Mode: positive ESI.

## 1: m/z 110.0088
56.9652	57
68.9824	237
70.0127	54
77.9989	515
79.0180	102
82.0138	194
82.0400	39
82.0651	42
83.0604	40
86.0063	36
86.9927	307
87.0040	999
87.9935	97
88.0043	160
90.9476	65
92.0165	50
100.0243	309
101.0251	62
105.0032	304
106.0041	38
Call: Probably not a sample metabolite as such: magnesium adduct ion, MgC3H4NO2+. Observed at 0.3 min.

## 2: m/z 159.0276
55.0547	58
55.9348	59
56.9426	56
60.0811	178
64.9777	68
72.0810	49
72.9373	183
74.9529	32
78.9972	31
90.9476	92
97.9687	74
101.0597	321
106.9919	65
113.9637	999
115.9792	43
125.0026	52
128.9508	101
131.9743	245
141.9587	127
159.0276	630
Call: Reads as inorganic or metal-containing ion. Observed at 0.3 min.

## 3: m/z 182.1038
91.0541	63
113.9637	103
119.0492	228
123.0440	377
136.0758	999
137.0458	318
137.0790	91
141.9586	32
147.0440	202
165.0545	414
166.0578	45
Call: Neutral losses: C2H7N to 137.0458. Small ions: 137.0458 C5H5N4O+, 136.0758 C8H10NO+, 123.0440 C7H7O2+. Possible markers: 136.0758 (tyrosine immonium). Observed at 0.3 min.

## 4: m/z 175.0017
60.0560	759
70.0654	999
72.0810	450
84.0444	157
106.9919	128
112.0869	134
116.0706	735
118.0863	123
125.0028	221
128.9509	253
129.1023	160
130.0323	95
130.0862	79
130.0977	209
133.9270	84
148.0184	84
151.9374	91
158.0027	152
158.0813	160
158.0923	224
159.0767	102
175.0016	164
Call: Unknown. Observed at 0.3 min.

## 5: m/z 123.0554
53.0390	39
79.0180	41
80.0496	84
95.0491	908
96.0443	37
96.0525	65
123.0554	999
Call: Ion formula C6H7N2O+; adduct and structure open. Observed at 0.3 min.

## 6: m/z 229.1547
60.0811	52	C3H10N+ (C8H11NO3 lost)
64.0083	39
70.0654	53	C4H8N+ (C7H13NO3 lost)
72.0810	52	C4H10N+ (C7H11NO3 lost)
86.0964	113	C5H12N+ (C6H9NO3 lost)
92.9253	37
99.9871	56
113.0350	44	C4H5N2O2+ (C7H16O lost)
127.0325	49
142.0863	97	C7H12NO2+ (C4H9NO lost)
154.0499	61
155.0532	54
170.9577	56
180.9374	39
229.1544	999	C11H21N2O3+ (precursor)
Call: Likely formula C11H20N2O3 ([M+H]+, ion C11H21N2O3+). Class: Carboxylic acids and derivatives. Observed at 0.3 min.

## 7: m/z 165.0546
84.9597	999
91.0542	31
95.0491	136	C6H7O+ (C3H2O2 lost)
102.9702	72
119.0492	189	C8H7O+ (CH2O2 lost)
120.0810	39
123.0441	615	C7H7O2+ (C2H2O lost)
124.0474	40
125.9864	68
143.9969	37
147.0440	114	C9H7O2+ (H2O lost)
165.0547	41	C9H9O3+ (precursor)
Call: Ion formula C9H9O3+; adduct and structure open. Observed at 0.4 min.

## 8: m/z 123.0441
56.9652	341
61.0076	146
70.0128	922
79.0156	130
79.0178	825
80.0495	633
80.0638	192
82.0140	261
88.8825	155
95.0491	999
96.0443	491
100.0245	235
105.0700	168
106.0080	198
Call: Likely formula C7H6O2 ([M+H]+, ion C7H7O2+). Observed at 0.4 min.

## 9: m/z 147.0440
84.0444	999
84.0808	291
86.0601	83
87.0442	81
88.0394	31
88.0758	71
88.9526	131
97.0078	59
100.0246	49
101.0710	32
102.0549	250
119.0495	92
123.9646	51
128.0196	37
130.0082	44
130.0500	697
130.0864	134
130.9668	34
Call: Small ions: 86.0601 C4H8NO+, 84.0808 C5H10N+, 84.0444 C4H6NO+. Possible markers: 84.0808 (lysine or pipecolate immonium), 84.0444 (glutamate or glutamine fragment). Observed at 0.4 min.

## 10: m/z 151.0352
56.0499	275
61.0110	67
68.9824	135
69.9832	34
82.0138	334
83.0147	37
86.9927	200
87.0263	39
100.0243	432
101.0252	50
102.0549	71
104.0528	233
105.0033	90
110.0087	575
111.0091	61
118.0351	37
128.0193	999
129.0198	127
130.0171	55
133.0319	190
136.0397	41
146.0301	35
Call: Probably not a sample metabolite as such: magnesium adduct ion, MgC5H7N2O2+. A better scan would help confirm this. Observed at 0.4 min.

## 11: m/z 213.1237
55.9349	59
62.9386	33
70.0654	999	C4H8N+ (C6H9NO3 lost)
72.0810	77	C4H10N+ (C6H7NO3 lost)
84.9595	47
88.0757	166	C4H10NO+ (C6H7NO2 lost)
97.0285	105	C5H5O2+ (C5H12N2O lost)
100.1120	105	C6H14N+ (C4H3NO3 lost)
105.9348	84
113.9637	65
116.0707	142	C5H10NO2+ (C5H7NO lost)
126.9716	39
128.9508	627
130.9668	61
146.9614	140
149.9610	123
167.9718	49
169.1701	52
172.9773	111
213.1235	203	C10H17N2O3+ (precursor)
Call: Tentatively Pro-Pro, O=C(O)C1CCCN1C(=O)C1CCCN1 or a related isomer (C10H16N2O3, [M+H]+). Observed at 0.4 min.
Chance of each structure for C10H16N2O3 [M+H]+: Pro-Pro, O=C(O)C1CCCN1C(=O)C1CCCN1 (0.53) | not listed (0.47)

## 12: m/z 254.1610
167.1179	52	C9H15N2O+ (C2H5N3O lost)
194.1290	168	C10H16N3O+ (CH4N2O lost)
195.1131	802	C10H15N2O2+ (CH5N3 lost)
196.1166	94
214.9180	27
237.1346	68	C11H17N4O2+ (NH3 lost)
254.1610	999	C11H20N5O2+ (precursor)
Call: Tentatively Verpacamide A, NC(N)=NCCCC1NC(=O)C2CCCN2C1=O or a related isomer (C11H19N5O2, [M+H]+). Observed at 0.4 min.
Chance of each structure for C11H19N5O2 [M+H]+: Verpacamide A, NC(N)=NCCCC1NC(=O)C2CCCN2C1=O (0.59) | not listed (0.41)

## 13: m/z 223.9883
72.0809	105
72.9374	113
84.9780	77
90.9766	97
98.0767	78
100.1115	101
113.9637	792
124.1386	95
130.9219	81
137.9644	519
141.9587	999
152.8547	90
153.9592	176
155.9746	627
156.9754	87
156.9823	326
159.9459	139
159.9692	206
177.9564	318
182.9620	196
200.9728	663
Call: Reads as inorganic or metal-containing ion. Observed at 0.4 min.

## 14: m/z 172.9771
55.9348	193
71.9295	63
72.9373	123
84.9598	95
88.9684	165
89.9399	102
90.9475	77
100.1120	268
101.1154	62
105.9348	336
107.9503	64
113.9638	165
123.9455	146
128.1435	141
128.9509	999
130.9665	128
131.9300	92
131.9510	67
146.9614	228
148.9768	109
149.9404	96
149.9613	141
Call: Reads as inorganic or metal-containing ion. Observed at 0.4 min.

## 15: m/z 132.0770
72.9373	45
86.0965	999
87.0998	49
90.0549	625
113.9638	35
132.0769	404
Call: Ion formula C4H10N3O2+; adduct and structure open. Observed at 0.5 min.

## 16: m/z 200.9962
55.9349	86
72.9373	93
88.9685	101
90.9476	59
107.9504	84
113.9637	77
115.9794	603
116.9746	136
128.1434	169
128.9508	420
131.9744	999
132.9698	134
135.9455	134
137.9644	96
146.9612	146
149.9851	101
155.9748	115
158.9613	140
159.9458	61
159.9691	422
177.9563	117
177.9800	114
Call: Reads as inorganic or metal-containing ion. Observed at 0.5 min.

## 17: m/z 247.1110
52.9608	27
72.0811	139	C4H10N+ (C6H9NO3S lost)
84.0445	27	C4H6NO+ (C6H13NO2S lost)
84.9598	37
85.0285	84	C4H5O2+ (C6H14N2OS lost)
104.0331	33
118.0862	103	C5H12NO2+ (C5H7NOS lost)
124.0870	49
137.1077	29	C8H13N2+ (C2H6O3S lost)
143.9878	38	C5H4O3S+•
151.1230	45	C9H15N2+ (CH4O3S lost)
164.0421	36
181.0973	57	C9H13N2O2+ (CH6OS lost)
182.1010	49
184.0967	47	C9H14NO3+ (CH5NS lost)
206.9166	37
224.9274	122
247.1110	999	C10H19N2O3S+ (precursor)
Call: Tentative composition C10H19N2O3S+. Observed at 0.5 min.

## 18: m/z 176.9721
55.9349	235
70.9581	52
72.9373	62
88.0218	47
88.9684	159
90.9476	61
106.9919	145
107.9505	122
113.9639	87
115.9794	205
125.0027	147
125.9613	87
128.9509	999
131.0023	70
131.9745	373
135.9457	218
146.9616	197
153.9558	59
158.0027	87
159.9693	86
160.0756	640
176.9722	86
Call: Reads as inorganic or metal-containing ion. Observed at 0.5 min.

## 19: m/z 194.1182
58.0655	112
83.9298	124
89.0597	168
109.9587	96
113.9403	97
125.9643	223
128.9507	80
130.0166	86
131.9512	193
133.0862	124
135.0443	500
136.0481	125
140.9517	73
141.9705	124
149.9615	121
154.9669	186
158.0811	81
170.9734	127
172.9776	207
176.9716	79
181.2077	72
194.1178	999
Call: Ion formula C11H16NO2+; adduct and structure open. A better scan would help confirm this. Observed at 0.5 min.

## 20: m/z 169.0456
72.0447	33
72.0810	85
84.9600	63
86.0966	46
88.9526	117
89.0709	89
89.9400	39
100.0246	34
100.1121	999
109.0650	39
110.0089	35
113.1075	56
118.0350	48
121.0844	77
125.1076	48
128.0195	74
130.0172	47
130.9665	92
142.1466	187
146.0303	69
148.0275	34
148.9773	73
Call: Unknown. Observed at 0.5 min.

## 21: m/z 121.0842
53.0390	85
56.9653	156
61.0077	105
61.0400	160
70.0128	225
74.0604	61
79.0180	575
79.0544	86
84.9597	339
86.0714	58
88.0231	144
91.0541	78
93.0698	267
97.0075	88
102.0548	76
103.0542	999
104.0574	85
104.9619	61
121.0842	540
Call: Ion formula C8H10N+; adduct and structure open. The selected precursor is its M+1 isotope peak. Observed at 0.6 min.

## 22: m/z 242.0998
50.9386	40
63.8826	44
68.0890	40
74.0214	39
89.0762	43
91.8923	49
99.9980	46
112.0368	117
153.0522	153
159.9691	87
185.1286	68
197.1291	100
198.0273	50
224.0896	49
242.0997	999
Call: Tentatively pantothenic acid, CC(C)(CO)C(O)C(=O)NCCC(=O)O (C9H17NO5, [M+Na]+). Observed at 0.6 min.

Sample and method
Sample origin: Mus sp.
Mass spectrometer: Q Exactive
Material: small intestine lumen contents
Study: Mice GI lumen contents
